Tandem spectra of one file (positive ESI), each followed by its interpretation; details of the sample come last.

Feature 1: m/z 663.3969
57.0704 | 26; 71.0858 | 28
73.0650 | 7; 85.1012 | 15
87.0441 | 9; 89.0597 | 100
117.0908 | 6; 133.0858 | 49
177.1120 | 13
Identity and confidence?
Best ion formula, uncertain: C30H63O13S+. Confidence 0.83. Retention 6.6 min.
Assigned peaks: 57.0704 C4H9+ | 71.0858 C5H11+ | 73.0650 C4H9O+ | 85.1012 C6H13+ | 87.0441 C4H7O2+ | 89.0597 C4H9O2+ | 117.0908 C6H13O2+ | 177.1120 C8H17O4+

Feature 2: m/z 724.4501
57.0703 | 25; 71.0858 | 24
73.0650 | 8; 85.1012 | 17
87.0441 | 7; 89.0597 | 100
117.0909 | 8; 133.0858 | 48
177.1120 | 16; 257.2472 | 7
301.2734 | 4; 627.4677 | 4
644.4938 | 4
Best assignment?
Tentatively CCCCCCCCCCCCOCCOCCOCCOCCOCCOCCOCCOCCOCCOCCOS(=O)(=O)O or a related isomer (C32H66O14S, [M+NH4]+). Confidence 0.62. Retention 6.6 min.
Candidates for C32H66O14S [M+NH4]+, with the chance of each: CCCCCCCCCCCCOCCOCCOCCOCCOCCOCCOCCOCCOCCOCCOS(=O)(=O)O, p=62% | none of these, p=38%
Assigned peaks: 57.0703 C4H9+ | 71.0858 C5H11+ | 73.0650 C4H9O+ | 85.1012 C6H13+ | 87.0441 C4H7O2+ | 89.0597 C4H9O2+ | 117.0909 C6H13O2+ | 177.1120 C8H17O4+ | 257.2472 C16H33O2+ | 301.2734 C18H37O3+ | 627.4677 C32H67O11+ loss of H3NO3S

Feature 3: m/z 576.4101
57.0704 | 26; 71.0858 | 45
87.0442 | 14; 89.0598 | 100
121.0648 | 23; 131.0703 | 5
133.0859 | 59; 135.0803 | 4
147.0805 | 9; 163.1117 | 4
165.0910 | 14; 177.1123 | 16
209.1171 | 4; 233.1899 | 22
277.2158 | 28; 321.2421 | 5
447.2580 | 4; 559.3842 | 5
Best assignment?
[M+NH4]+ of C30H54O9; best candidate, uncertain: Anapoe-X-114, CC(C)(C)CC(C)(C)c1ccc(OCCOCCOCCOCCOCCOCCOCCOCCO)cc1. Confidence 0.53. Retention 6.6 min.
Candidates for C30H54O9 [M+NH4]+, with the chance of each: Anapoe-X-114, CC(C)(C)CC(C)(C)c1ccc(OCCOCCOCCOCCOCCOCCOCCOCCO)cc1, p=53% | CCCCCCCCc1ccc(OCCOCCOCCOCCOCCOCCOCCOCCO)cc1, p=11% | none of these, p=36%
Assigned peaks: 57.0704 C4H9+ | 71.0858 C5H11+ | 87.0442 C4H7O2+ | 89.0598 C4H9O2+ | 121.0648 C8H9O+ | 131.0703 C6H11O3+ | 135.0803 C9H11O+ | 147.0805 C10H11O+ | 163.1117 C11H15O+ | 165.0910 C10H13O2+ | 177.1123 C8H17O4+ | 209.1171 C12H17O3+ | 233.1899 C16H25O+ | 277.2158 C18H29O2+ | 447.2580 C22H39O9+ | 559.3842 C30H55O9+ loss of NH3

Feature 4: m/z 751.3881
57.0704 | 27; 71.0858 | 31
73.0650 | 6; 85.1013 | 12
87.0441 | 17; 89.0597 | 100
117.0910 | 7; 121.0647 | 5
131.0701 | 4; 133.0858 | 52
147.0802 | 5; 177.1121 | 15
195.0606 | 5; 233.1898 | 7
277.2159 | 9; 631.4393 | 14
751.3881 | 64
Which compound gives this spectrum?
Tentative formulas, best first: C39H59O14+ (score 0.60, explains 89%). Top candidate: [M+H]+ of C39H58O14. Under C39H59O14+: fragment formulas: 277.2159 C18H29O2+, 233.1898 C16H25O+, 177.1121 C8H17O4+, 147.0802 C10H11O+, 131.0701 C6H11O3+, 121.0647 C8H9O+, 117.0910 C6H13O2+, 89.0597 C4H9O2+, 87.0441 C4H7O2+, 85.1013 C6H13+, 73.0650 C4H9O+, 71.0858 C5H11+, 57.0704 C4H9+. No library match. Retention 6.6 min.

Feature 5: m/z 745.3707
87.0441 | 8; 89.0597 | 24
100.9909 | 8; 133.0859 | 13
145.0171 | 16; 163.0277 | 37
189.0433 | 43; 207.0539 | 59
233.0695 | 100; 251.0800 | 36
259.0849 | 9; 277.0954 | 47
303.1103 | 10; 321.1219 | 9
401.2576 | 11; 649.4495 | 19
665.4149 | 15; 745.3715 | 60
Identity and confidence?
Precursor loses SO3 to 665.4149. By mass alone: 89.0597 C4H9O2+, 87.0441 C4H7O2+. Formula: undetermined. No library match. Retention 6.6 min.

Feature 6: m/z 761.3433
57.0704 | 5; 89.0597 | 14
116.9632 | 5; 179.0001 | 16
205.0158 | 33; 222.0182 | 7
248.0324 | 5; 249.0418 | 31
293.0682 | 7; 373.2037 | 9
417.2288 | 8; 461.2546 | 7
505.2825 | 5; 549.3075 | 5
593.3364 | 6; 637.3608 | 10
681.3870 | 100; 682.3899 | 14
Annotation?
Precursor loses SO3 to 681.3870. By mass alone: 89.0597 C4H9O2+. Formula: undetermined. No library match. Retention 6.6 min.

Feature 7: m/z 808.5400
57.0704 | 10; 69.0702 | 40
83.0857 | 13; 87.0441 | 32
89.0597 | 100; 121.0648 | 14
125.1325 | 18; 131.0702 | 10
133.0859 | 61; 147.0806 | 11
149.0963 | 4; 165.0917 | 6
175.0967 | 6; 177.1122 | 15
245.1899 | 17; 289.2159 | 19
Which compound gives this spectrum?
By mass alone: 165.0917 C10H13O2+, 131.0702 C6H11O3+, 125.1325 C9H17+, 121.0648 C8H9O+, 89.0597 C4H9O2+, 87.0441 C4H7O2+, 83.0857 C6H11+, 69.0702 C5H9+, 57.0704 C4H9+. Formula: undetermined. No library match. Retention 6.6 min.

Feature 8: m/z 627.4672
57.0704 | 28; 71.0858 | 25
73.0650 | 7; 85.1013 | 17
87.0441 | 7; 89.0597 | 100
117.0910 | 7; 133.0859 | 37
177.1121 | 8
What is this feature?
Tentatively CCCCCCCCCCCCOCCOCCOCCOCCOCCOCCOCCOCCOCCOCCO or a related isomer (C32H66O11, [M+H]+). Likely class: Organooxygen compounds. Confidence 0.54. Retention 6.6 min.
Candidates for C32H66O11 [M+H]+, with the chance of each: CCCCCCCCCCCCOCCOCCOCCOCCOCCOCCOCCOCCOCCOCCO, p=54% | none of these, p=46%
Assigned peaks: 57.0704 C4H9+ | 71.0858 C5H11+ | 73.0650 C4H9O+ | 85.1013 C6H13+ | 87.0441 C4H7O2+ | 89.0597 C4H9O2+ | 117.0910 C6H13O2+ | 177.1121 C8H17O4+

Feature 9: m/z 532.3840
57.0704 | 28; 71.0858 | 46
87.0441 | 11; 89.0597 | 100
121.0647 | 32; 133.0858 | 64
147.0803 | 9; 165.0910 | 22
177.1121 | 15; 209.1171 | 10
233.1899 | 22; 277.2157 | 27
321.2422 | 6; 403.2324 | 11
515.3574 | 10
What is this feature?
Likely CC(C)(C)CC(C)(C)c1ccc(OCCOCCOCCOCCOCCOCCOCCO)cc1 (C28H50O8, [M+NH4]+). Confidence 0.76. Retention 6.6 min.
Candidates for C28H50O8 [M+NH4]+, with the chance of each: CC(C)(C)CC(C)(C)c1ccc(OCCOCCOCCOCCOCCOCCOCCO)cc1, p=76% | none of these, p=24%
Assigned peaks: 57.0704 C4H9+ | 71.0858 C5H11+ | 87.0441 C4H7O2+ | 121.0647 C8H9O+ | 147.0803 C10H11O+ | 165.0910 C10H13O2+ | 209.1171 C12H17O3+ | 233.1899 C16H25O+ | 277.2157 C18H29O2+ | 403.2324 C20H35O8+ | 515.3574 C28H51O8+ loss of NH3

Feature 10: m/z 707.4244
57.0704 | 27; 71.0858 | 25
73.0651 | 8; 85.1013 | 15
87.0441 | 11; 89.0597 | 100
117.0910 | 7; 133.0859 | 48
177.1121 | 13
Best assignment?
Tentatively CCCCCCCCCCCCOCCOCCOCCOCCOCCOCCOCCOCCOCCOCCOS(=O)(=O)O or a related isomer (C32H66O14S, [M+H]+). Confidence 0.62. Retention 6.6 min.
Candidates for C32H66O14S [M+H]+, with the chance of each: CCCCCCCCCCCCOCCOCCOCCOCCOCCOCCOCCOCCOCCOCCOS(=O)(=O)O, p=62% | none of these, p=38%
Assigned peaks: 57.0704 C4H9+ | 71.0858 C5H11+ | 73.0651 C4H9O+ | 85.1013 C6H13+ | 87.0441 C4H7O2+ | 89.0597 C4H9O2+ | 117.0910 C6H13O2+ | 177.1121 C8H17O4+

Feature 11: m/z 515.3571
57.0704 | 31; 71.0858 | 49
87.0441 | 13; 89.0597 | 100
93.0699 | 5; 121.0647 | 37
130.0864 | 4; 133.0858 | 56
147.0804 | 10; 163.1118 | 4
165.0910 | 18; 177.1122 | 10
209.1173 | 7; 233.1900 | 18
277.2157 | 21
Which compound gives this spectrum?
Likely CC(C)(C)CC(C)(C)c1ccc(OCCOCCOCCOCCOCCOCCOCCO)cc1 (C28H50O8, [M+H]+). Confidence 0.71. Retention 6.6 min.
Candidates for C28H50O8 [M+H]+, with the chance of each: CC(C)(C)CC(C)(C)c1ccc(OCCOCCOCCOCCOCCOCCOCCO)cc1, p=71% | none of these, p=29%
Assigned peaks: 57.0704 C4H9+ | 71.0858 C5H11+ | 87.0441 C4H7O2+ | 93.0699 C7H9+ | 121.0647 C8H9O+ | 147.0804 C10H11O+ | 163.1118 C11H15O+ | 165.0910 C10H13O2+ | 209.1173 C12H17O3+ | 233.1900 C16H25O+ | 277.2157 C18H29O2+

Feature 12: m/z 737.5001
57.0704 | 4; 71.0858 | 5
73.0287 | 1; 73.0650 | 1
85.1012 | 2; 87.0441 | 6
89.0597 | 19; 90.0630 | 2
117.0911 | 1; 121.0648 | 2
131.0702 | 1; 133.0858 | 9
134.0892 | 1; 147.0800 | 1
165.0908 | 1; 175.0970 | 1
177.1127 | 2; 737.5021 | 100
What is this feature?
Likely formula C36H74O13 ([M+Na]+, ion C36H74NaO13+). This ion alone may not settle the call. Confidence 0.85. Retention 6.6 min.
Assigned peaks: 57.0704 C4H9+ | 71.0858 C5H11+ | 73.0287 C3H5O2+ | 73.0650 C4H9O+ | 85.1012 C6H13+ | 87.0441 C4H7O2+ | 89.0597 C4H9O2+ | 117.0911 C6H13O2+ | 121.0648 C8H9O+ | 131.0702 C6H11O3+ | 147.0800 C10H11O+ | 165.0908 C10H13O2+ | 175.0970 C8H15O4+ | 177.1127 C8H17O4+ | 737.5021 precursor

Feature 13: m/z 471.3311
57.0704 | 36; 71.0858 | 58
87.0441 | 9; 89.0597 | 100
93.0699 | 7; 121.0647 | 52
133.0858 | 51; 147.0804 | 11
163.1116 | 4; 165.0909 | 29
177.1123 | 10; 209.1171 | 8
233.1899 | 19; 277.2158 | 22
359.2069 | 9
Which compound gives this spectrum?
Likely CC(C)(C)CC(C)(C)c1ccc(OCCOCCOCCOCCOCCOCCO)cc1 (C26H46O7, [M+H]+). Confidence 0.76. Retention 6.6 min.
Candidates for C26H46O7 [M+H]+, with the chance of each: CC(C)(C)CC(C)(C)c1ccc(OCCOCCOCCOCCOCCOCCO)cc1, p=76% | none of these, p=24%
Assigned peaks: 57.0704 C4H9+ | 71.0858 C5H11+ | 87.0441 C4H7O2+ | 93.0699 C7H9+ | 121.0647 C8H9O+ | 147.0804 C10H11O+ | 163.1116 C11H15O+ | 165.0909 C10H13O2+ | 209.1171 C12H17O3+ | 233.1899 C16H25O+ | 277.2158 C18H29O2+ | 359.2069 C18H31O7+

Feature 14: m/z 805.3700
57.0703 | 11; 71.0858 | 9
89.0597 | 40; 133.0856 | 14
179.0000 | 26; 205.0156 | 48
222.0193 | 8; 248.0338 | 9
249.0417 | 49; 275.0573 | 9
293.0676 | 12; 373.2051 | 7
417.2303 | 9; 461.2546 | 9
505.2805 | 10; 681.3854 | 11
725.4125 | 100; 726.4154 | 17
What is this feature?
Precursor loses SO3 to 725.4125. By mass alone: 89.0597 C4H9O2+, 71.0858 C5H11+, 57.0703 C4H9+. Formula: undetermined. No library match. Retention 6.6 min.

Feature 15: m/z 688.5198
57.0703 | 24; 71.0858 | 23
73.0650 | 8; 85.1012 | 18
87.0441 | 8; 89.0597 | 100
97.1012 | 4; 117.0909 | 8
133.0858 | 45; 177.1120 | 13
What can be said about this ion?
Tentatively CCCCCCCCCCCCOCCOCCOCCOCCOCCOCCOCCOCCOCCOCCOCCO or a related isomer (C34H70O12, [M+NH4]+). Confidence 0.57. Retention 6.6 min.
Candidates for C34H70O12 [M+NH4]+, with the chance of each: CCCCCCCCCCCCOCCOCCOCCOCCOCCOCCOCCOCCOCCOCCOCCO, p=57% | none of these, p=43%
Assigned peaks: 57.0703 C4H9+ | 71.0858 C5H11+ | 73.0650 C4H9O+ | 85.1012 C6H13+ | 87.0441 C4H7O2+ | 89.0597 C4H9O2+ | 97.1012 C7H13+ | 117.0909 C6H13O2+ | 177.1120 C8H17O4+

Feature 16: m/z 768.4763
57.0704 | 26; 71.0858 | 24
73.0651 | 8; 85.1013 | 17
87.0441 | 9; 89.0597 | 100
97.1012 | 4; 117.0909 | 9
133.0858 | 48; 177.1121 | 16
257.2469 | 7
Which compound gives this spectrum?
Best ion formula, uncertain: C34H74NO15S+. Confidence 0.58. Retention 6.6 min.
Candidates for C34H70O15S [M+NH4]+, with the chance of each: CCCCCCCCCCCCOCCOCCOCCOCCOCCOCCOCCOCCOCCOCCOCCOS(=O)(=O)O, p=49% | none of these, p=51%
Assigned peaks: 57.0704 C4H9+ | 71.0858 C5H11+ | 73.0651 C4H9O+ | 85.1013 C6H13+ | 87.0441 C4H7O2+ | 89.0597 C4H9O2+ | 97.1012 C7H13+ | 117.0909 C6H13O2+ | 177.1121 C8H17O4+ | 257.2469 C16H33O2+

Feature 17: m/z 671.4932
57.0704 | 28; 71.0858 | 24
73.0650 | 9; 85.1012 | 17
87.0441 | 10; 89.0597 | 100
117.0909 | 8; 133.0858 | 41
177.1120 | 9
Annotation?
Tentatively CCCCCCCCCCCCOCCOCCOCCOCCOCCOCCOCCOCCOCCOCCOCCO or a related isomer (C34H70O12, [M+H]+). Confidence 0.53. Retention 6.6 min.
Candidates for C34H70O12 [M+H]+, with the chance of each: CCCCCCCCCCCCOCCOCCOCCOCCOCCOCCOCCOCCOCCOCCOCCO, p=53% | none of these, p=47%
Assigned peaks: 57.0704 C4H9+ | 71.0858 C5H11+ | 73.0650 C4H9O+ | 85.1012 C6H13+ | 87.0441 C4H7O2+ | 89.0597 C4H9O2+ | 117.0909 C6H13O2+ | 177.1120 C8H17O4+

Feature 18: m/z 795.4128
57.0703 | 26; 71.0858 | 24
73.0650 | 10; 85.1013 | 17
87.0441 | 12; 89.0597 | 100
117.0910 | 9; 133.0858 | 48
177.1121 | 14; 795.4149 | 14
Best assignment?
By mass alone: 117.0910 C6H13O2+, 89.0597 C4H9O2+, 87.0441 C4H7O2+, 85.1013 C6H13+, 73.0650 C4H9O+, 71.0858 C5H11+, 57.0703 C4H9+. Formula: undetermined. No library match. Retention 6.6 min.

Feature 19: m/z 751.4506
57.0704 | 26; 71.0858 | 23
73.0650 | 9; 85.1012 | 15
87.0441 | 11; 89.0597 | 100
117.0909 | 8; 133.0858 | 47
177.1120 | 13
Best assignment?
Tentatively CCCCCCCCCCCCOCCOCCOCCOCCOCCOCCOCCOCCOCCOCCOCCOS(=O)(=O)O or a related isomer (C34H70O15S, [M+H]+). Confidence 0.51. Retention 6.6 min.
Candidates for C34H70O15S [M+H]+, with the chance of each: CCCCCCCCCCCCOCCOCCOCCOCCOCCOCCOCCOCCOCCOCCOCCOS(=O)(=O)O, p=38% | none of these, p=62%
Assigned peaks: 57.0704 C4H9+ | 71.0858 C5H11+ | 73.0650 C4H9O+ | 85.1012 C6H13+ | 87.0441 C4H7O2+ | 89.0597 C4H9O2+ | 117.0909 C6H13O2+ | 177.1120 C8H17O4+

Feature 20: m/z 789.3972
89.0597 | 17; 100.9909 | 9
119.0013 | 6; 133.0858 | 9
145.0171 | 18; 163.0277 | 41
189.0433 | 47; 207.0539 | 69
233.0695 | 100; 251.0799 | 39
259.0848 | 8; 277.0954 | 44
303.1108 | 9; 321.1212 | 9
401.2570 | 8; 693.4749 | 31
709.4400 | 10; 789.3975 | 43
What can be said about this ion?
Precursor loses SO3 to 709.4400. By mass alone: 89.0597 C4H9O2+. Formula: undetermined. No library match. Retention 6.6 min.

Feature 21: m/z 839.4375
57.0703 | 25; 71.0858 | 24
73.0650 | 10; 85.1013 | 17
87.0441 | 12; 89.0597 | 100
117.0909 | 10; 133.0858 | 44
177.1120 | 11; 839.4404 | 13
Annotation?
By mass alone: 117.0909 C6H13O2+, 89.0597 C4H9O2+, 87.0441 C4H7O2+, 85.1013 C6H13+, 73.0650 C4H9O+, 71.0858 C5H11+, 57.0703 C4H9+. Formula: undetermined. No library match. Retention 6.6 min.

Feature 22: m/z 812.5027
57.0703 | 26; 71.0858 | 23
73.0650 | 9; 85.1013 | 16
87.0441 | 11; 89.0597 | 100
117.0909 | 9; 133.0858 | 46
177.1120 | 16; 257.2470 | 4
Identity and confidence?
Tentatively CCCCCCCCCCCCOCCOCCOCCOCCOCCOCCOCCOCCOCCOCCOCCOCCOS(=O)(=O)O or a related isomer (C36H74O16S, [M+NH4]+). Confidence 0.53. Retention 6.6 min.
Candidates for C36H74O16S [M+NH4]+, with the chance of each: CCCCCCCCCCCCOCCOCCOCCOCCOCCOCCOCCOCCOCCOCCOCCOCCOS(=O)(=O)O, p=53% | none of these, p=47%
Assigned peaks: 57.0703 C4H9+ | 71.0858 C5H11+ | 73.0650 C4H9O+ | 85.1013 C6H13+ | 87.0441 C4H7O2+ | 89.0597 C4H9O2+ | 117.0909 C6H13O2+ | 177.1120 C8H17O4+ | 257.2470 C16H33O2+

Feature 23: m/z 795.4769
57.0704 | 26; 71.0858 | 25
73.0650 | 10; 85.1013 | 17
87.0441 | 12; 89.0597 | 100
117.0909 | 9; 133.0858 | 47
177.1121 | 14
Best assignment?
Best ion formula, uncertain: C36H75O16S+. Confidence 0.84. Retention 6.6 min.
Assigned peaks: 57.0704 C4H9+ | 71.0858 C5H11+ | 73.0650 C4H9O+ | 85.1013 C6H13+ | 87.0441 C4H7O2+ | 89.0597 C4H9O2+ | 117.0909 C6H13O2+ | 177.1121 C8H17O4+

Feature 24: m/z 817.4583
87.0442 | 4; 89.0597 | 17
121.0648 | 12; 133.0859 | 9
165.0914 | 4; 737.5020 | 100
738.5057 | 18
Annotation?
Tentatively CCCCCCCCCCCCOCCOCCOCCOCCOCCOCCOCCOCCOCCOCCOCCOCCOS(=O)(=O)O or a related isomer (C36H74O16S, [M+Na]+). This ion alone may not settle the call. Confidence 0.51. Retention 6.6 min.
Assigned peaks: 87.0442 C4H7O2+ | 89.0597 C4H9O2+ | 121.0648 C8H9O+ | 165.0914 C10H13O2+ | 737.5020 C36H74NaO13+ loss of SO3

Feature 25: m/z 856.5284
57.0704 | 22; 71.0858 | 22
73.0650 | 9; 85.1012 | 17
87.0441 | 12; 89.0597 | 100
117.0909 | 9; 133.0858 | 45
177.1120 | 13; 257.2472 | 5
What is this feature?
Tentatively CCCCCCCCCCCCOCCOCCOCCOCCOCCOCCOCCOCCOCCOCCOCCOCCOCCOS(=O)(=O)O or a related isomer (C38H78O17S, [M+NH4]+). Confidence 0.51. Retention 6.6 min.
Candidates for C38H78O17S [M+NH4]+, with the chance of each: CCCCCCCCCCCCOCCOCCOCCOCCOCCOCCOCCOCCOCCOCCOCCOCCOCCOS(=O)(=O)O, p=51% | none of these, p=49%
Assigned peaks: 57.0704 C4H9+ | 71.0858 C5H11+ | 73.0650 C4H9O+ | 85.1012 C6H13+ | 87.0441 C4H7O2+ | 89.0597 C4H9O2+ | 117.0909 C6H13O2+ | 177.1120 C8H17O4+ | 257.2472 C16H33O2+

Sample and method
Sample origin: Mus musculus
Mass spectrometer: Q Exactive
Sample metadata: treatment: control (no sleep deprivation); method: C18 reverse phase, positive mode, Q Exactive; strain: C57BL/6N; health: healthy; extract: methanol-water (4:1); material: serum
Data set: ONR Primary - plasma
MassIVE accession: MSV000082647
